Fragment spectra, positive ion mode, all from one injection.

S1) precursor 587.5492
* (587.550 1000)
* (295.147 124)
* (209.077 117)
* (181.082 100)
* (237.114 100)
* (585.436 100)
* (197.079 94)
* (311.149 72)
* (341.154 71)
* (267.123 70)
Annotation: Ion formula probably C36H72N2NaO2+. This ion alone may not settle the call. RT 9.0 min.

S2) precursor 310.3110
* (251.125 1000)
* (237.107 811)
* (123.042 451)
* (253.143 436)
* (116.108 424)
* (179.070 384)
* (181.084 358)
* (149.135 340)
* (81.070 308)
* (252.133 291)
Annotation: Ion formula probably C20H40NO+. A better scan would help confirm this. Much of the strong signal is not assigned to this ion. RT 9.2 min.

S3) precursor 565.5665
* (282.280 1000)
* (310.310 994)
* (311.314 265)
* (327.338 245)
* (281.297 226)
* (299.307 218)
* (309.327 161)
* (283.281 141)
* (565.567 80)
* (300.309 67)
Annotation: Ion formula C36H73N2O2+; adduct and structure open. A better scan would help confirm this. RT 9.2 min.

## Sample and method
Source: Ceratotherium simum simum
Instrument: maXis
Preparation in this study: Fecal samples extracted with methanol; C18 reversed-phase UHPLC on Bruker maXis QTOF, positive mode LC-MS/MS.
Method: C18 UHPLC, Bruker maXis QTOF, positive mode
Material: feces
Extract: methanol
Study: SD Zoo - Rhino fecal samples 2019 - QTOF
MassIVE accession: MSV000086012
